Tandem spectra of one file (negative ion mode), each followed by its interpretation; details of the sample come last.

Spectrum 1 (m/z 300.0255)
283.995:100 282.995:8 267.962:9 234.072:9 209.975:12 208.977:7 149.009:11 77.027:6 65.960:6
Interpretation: Formula candidates: C16H11ClNOS- (58% of fragment height). Top candidate: [M-H]- of C16H12ClNOS. RT = 2.8 min

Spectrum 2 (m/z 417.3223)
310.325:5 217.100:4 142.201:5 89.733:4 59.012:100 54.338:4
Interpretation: Tentative composition C23H45O6-. This scan alone may not settle the call. RT = 3.0 min

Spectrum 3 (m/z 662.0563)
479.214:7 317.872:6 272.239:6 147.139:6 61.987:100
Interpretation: Likely inorganic or metal-containing ion. Confidence 0.65. RT = 2.8 min

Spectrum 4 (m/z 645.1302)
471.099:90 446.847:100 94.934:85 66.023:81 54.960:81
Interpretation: Likely inorganic or metal-containing ion. Confidence 0.65. RT = 2.6 min

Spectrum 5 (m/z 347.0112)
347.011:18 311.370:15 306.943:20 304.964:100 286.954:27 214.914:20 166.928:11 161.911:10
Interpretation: Likely inorganic or metal-containing ion. Confidence 0.80. RT = 2.7 min

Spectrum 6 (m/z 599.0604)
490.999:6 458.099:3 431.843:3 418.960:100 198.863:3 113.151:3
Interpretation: Likely inorganic or metal-containing ion. Confidence 0.65. RT = 2.8 min

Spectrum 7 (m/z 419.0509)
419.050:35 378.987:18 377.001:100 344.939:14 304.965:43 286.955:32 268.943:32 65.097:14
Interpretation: Likely inorganic or metal-containing ion. Confidence 0.80. RT = 2.7 min

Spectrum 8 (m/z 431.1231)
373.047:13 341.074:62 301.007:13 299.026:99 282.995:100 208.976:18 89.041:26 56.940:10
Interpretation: Likely metal adduct ion. Confidence 0.53. The spectrum may be mixed. RT = 2.9 min

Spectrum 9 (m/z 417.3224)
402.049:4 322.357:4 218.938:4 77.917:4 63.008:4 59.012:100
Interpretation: Tentative composition C23H45O6-. RT = 2.6 min

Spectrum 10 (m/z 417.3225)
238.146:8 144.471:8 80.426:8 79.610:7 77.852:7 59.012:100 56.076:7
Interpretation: Tentative composition C23H45O6-. RT = 2.9 min

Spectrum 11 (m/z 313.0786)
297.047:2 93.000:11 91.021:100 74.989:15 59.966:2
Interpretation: Formula candidates: C14H18ClN2O2S- (94% of fragment height). RT = 2.9 min

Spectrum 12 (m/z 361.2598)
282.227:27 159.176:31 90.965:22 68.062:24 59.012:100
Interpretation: Tentative composition C19H37O6-. This scan alone may not settle the call. Much of the strong signal is not assigned to this ion. RT = 2.5 min

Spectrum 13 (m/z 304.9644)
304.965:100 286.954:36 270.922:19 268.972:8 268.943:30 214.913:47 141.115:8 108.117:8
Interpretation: Likely inorganic or metal-containing ion. Confidence 0.80. RT = 3.0 min

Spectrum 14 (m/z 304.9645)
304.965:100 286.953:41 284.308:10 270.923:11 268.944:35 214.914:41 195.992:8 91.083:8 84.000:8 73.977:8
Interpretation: Likely inorganic or metal-containing ion. Confidence 0.80. RT = 2.7 min

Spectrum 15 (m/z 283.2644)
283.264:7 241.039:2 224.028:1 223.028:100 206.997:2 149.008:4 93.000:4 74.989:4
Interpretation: Tentative composition C18H35O2-. Much of the strong signal is not assigned to this ion. RT = 2.7 min

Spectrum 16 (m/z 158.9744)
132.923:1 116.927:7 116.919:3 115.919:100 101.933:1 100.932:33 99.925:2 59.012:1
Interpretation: Likely inorganic or metal-containing ion. Confidence 0.80. RT = 2.8 min

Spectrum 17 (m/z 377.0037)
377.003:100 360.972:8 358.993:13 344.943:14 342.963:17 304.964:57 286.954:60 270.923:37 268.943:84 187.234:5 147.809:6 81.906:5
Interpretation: Likely inorganic or metal-containing ion. Confidence 0.80. RT = 2.7 min

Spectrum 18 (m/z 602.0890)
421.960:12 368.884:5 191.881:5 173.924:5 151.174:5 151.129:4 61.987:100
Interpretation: Likely inorganic or metal-containing ion. Confidence 0.65. RT = 2.7 min

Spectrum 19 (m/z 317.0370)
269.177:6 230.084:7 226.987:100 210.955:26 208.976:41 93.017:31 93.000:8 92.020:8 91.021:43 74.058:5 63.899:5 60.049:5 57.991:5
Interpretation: Likely inorganic or metal-containing ion. Confidence 0.80. RT = 2.8 min

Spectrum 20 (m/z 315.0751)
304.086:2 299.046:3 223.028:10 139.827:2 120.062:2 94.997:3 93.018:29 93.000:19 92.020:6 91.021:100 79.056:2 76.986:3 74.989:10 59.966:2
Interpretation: Formula candidates: C13H16ClN2O5- (59% of fragment height). RT = 2.5 min

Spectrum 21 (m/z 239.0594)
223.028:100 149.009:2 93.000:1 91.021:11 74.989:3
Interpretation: Formula candidates: C11H12ClN2O2- (93% of fragment height). Top candidate: [M-H]- of C11H13ClN2O2. RT = 2.5 min

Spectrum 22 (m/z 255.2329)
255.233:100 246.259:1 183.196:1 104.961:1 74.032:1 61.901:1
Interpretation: Tentative composition C16H31O2-. RT = 2.9 min

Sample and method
Species: Homo sapiens
MS platform: Thermo Scientific Q Exactive Orbitrap
Study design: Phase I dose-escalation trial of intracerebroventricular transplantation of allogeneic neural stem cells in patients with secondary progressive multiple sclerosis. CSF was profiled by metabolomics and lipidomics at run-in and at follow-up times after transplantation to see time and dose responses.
Sample metadata: material: cerebrospinal fluid; time: 1 month after transplantation; method: lipidomics negative mode; treatment: intracerebroventricular transplantation of allogeneic neural stem cells; clinical group: secondary progressive multiple sclerosis
Data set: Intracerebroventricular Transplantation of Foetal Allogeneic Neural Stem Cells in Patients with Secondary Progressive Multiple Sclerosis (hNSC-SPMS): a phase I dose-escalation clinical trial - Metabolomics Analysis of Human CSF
